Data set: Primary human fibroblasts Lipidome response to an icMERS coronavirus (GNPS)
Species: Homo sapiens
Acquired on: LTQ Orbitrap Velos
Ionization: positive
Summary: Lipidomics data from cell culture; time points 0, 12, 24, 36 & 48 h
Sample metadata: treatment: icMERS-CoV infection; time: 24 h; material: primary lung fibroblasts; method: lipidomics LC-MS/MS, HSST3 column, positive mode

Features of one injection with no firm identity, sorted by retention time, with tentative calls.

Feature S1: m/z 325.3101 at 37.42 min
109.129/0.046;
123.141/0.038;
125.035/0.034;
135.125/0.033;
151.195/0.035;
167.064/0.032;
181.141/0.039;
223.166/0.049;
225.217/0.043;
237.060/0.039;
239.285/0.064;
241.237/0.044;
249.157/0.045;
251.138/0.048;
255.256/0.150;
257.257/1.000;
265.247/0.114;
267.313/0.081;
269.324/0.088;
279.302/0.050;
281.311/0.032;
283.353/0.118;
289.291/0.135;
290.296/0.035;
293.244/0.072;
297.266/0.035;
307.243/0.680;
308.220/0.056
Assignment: Ion formula probably C21H41O2+. This scan alone may not settle the call.

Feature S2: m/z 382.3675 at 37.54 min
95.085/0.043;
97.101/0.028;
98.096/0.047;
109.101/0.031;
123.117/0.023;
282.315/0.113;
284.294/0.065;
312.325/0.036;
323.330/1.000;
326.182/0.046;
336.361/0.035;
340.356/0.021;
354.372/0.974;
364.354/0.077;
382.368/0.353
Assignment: Ion C24H48NO2+, likely [M+H]+ of C24H47NO2; structure open. This scan alone may not settle the call.
Fragment ions: 95.085 C7H11+; 98.096 C6H12N+; 282.315 C19H40N+; 284.294 C18H38NO+ (loss of C6H10O); 323.330 C22H43O+ (loss of C2H5NO); 354.372 C23H48NO+ (loss of CO); 364.354 C24H46NO+ (loss of H2O); 382.368 C24H48NO2+ precursor

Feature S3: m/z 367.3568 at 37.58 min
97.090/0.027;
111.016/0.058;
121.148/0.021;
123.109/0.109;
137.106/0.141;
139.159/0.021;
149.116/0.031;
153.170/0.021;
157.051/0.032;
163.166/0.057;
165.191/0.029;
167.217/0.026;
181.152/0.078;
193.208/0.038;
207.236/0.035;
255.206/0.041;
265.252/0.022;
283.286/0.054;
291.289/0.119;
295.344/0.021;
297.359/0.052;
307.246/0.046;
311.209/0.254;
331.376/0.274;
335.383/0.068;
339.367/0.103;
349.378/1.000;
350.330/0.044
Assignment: Ion formula probably C24H47O2+. Some main peaks are unassigned, so the spectrum may be mixed.

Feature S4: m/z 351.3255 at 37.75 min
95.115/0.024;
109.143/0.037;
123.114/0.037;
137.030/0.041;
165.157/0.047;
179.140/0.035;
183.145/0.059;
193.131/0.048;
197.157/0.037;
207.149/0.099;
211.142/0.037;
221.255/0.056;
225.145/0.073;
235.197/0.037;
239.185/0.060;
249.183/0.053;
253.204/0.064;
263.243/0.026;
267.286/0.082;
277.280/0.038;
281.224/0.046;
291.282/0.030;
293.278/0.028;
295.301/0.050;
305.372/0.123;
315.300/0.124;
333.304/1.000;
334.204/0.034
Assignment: Ion formula C23H43O2+; adduct and structure open. This scan alone may not settle the call. Some main peaks are unassigned, so the spectrum may be mixed.

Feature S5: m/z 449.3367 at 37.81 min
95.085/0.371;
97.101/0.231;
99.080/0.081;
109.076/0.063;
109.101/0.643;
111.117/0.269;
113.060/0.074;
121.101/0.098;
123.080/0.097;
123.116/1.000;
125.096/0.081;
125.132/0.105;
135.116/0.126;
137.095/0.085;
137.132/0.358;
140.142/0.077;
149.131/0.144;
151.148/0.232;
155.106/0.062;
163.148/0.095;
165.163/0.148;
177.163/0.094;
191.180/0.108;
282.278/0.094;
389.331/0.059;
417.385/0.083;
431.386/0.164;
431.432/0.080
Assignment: Small ions: 165.163 C12H21+, 163.148 C12H19+, 151.148 C11H19+, 140.142 C9H18N+, 137.132 C10H17+, 125.132 C9H17+, 123.116 C9H15+, 121.101 C9H13+, 111.117 C8H15+, 109.101 C8H13+, 109.076 C6H9N2+, 97.101 C7H13+, 95.085 C7H11+. Formula candidates: C26H45N2O4+ (92% of fragment height); C31H45O2+ (89% of fragment height). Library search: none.

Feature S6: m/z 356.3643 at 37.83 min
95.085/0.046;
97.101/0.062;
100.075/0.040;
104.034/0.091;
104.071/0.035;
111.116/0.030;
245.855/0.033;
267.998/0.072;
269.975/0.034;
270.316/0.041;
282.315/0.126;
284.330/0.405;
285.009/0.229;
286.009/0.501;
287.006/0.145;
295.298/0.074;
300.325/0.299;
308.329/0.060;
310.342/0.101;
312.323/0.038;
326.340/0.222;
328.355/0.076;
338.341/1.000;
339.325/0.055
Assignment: Small ions: 104.034 C3H6NO3+, 97.101 C7H13+. Formula: undetermined. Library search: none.

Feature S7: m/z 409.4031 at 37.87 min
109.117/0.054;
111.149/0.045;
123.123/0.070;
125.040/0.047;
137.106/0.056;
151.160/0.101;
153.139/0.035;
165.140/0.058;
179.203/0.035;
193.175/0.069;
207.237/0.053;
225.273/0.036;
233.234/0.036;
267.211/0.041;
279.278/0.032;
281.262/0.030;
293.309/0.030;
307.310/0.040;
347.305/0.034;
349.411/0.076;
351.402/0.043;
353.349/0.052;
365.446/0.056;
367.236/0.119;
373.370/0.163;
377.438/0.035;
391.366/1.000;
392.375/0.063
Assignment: Ion formula C27H53O2+; adduct and structure open. This scan alone may not settle the call. Some main peaks are unassigned, so the spectrum may be mixed.

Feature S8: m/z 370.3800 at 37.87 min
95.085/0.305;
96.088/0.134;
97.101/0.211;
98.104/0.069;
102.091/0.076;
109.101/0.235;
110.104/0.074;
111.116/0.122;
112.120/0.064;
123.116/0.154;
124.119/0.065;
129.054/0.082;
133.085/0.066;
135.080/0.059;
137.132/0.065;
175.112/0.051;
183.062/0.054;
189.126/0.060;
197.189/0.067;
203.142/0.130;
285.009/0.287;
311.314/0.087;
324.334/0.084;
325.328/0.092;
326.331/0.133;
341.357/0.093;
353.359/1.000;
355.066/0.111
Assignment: Small ions: 137.132 C10H17+, 123.116 C9H15+, 111.116 C8H15+, 109.101 C8H13+, 97.101 C7H13+, 95.085 C7H11+. Formula: undetermined. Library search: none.

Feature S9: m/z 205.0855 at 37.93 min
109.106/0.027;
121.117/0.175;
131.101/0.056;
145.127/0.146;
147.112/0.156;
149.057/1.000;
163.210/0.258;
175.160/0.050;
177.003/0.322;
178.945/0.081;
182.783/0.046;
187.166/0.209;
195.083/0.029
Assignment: Ion formula C12H13O3+; adduct and structure open. This scan alone may not settle the call. Some main peaks are unassigned, so the spectrum may be mixed.

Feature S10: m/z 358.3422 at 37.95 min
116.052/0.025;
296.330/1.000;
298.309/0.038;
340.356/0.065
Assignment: Formula candidates: C20H44N3O2+ (71% of fragment height). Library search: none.

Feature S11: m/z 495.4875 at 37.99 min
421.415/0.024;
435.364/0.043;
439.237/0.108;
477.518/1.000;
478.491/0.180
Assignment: Ion formula C31H63N2O2+; adduct and structure open. This scan alone may not settle the call. Some main peaks are unassigned, so the spectrum may be mixed.

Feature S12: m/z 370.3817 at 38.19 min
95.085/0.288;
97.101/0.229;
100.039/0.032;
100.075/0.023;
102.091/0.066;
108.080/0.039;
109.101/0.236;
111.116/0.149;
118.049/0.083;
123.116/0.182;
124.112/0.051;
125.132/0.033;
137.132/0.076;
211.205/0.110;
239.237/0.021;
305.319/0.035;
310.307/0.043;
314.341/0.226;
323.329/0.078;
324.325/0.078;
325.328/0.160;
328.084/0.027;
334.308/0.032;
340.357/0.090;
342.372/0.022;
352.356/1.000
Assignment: Small ions: 137.132 C10H17+, 124.112 C8H14N+, 123.116 C9H15+, 118.049 C4H8NO3+, 111.116 C8H15+, 109.101 C8H13+, 97.101 C7H13+, 95.085 C7H11+. Formula: undetermined. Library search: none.

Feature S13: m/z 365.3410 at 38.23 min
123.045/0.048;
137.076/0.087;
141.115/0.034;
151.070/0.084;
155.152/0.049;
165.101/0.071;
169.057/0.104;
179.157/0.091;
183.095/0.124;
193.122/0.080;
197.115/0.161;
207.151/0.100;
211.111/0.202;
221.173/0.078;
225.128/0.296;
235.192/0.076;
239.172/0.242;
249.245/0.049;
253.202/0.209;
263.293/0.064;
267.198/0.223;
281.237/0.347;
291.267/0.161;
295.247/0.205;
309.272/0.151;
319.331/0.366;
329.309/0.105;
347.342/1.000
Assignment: Ion formula C24H45O2+; adduct and structure open. This scan alone may not settle the call. Some main peaks are unassigned, so the spectrum may be mixed.

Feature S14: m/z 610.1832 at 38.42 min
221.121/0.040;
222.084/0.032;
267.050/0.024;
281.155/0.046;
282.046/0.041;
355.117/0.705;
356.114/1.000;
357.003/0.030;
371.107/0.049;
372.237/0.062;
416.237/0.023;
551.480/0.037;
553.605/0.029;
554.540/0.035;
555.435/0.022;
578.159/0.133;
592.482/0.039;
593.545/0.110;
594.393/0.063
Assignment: Reads as siloxane background ion. This scan alone may not settle the call.

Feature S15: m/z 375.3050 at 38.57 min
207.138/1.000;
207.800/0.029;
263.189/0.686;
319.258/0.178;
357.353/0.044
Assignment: Ion formula probably C28H39+. This scan alone may not settle the call. Some main peaks are unassigned, so the spectrum may be mixed.

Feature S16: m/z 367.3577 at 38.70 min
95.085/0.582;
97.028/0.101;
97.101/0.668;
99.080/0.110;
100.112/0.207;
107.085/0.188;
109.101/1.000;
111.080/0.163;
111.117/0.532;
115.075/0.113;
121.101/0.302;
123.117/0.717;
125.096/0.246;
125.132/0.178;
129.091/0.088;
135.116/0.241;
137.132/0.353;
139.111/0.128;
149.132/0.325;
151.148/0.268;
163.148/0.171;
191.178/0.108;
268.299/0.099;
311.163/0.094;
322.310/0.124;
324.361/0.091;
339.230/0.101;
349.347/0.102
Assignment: Ion C24H47O2+, likely [M+H]+ of C24H46O2; structure open.
Fragment ions: 95.085 C7H11+; 97.101 C7H13+; 99.080 C6H11O+; 107.085 C8H11+; 109.101 C8H13+; 111.080 C7H11O+; 111.117 C8H15+; 115.075 C6H11O2+; 121.101 C9H13+; 123.117 C9H15+; 125.096 C8H13O+; 125.132 C9H17+; 129.091 C7H13O2+; 135.116 C10H15+; 137.132 C10H17+; 139.111 C9H15O+; 149.132 C11H17+; 151.148 C11H19+; 163.148 C12H19+; 191.178 C14H23+; 349.347 C24H45O+ (loss of H2O)

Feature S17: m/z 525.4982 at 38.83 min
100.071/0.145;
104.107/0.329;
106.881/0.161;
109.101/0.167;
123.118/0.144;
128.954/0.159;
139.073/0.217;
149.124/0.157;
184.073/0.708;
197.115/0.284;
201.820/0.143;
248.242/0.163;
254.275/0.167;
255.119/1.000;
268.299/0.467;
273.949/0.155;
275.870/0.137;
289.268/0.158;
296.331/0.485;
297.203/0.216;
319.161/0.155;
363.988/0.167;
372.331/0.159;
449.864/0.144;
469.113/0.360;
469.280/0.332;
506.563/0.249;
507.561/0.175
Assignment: Small ions: 109.101 C8H13+, 104.107 C5H14NO+. Formula: undetermined. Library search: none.

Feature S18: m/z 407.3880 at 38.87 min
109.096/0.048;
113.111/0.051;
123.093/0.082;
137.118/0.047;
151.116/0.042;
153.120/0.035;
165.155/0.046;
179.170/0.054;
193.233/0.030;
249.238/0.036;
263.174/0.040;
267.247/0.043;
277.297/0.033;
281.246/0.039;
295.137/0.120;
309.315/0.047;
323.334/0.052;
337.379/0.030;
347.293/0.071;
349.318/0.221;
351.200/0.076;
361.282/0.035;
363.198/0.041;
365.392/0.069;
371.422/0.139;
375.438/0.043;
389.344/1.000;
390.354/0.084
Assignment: Ion formula C27H51O2+; adduct and structure open. This scan alone may not settle the call. Some main peaks are unassigned, so the spectrum may be mixed.

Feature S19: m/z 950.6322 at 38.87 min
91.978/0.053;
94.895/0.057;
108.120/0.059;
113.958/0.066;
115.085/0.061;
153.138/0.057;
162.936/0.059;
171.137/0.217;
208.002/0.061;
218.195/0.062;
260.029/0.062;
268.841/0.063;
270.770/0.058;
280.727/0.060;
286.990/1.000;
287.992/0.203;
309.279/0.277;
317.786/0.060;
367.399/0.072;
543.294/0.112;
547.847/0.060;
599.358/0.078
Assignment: Small ions: 153.138 C9H17N2+, 115.085 C5H11N2O+. Formula: undetermined. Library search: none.
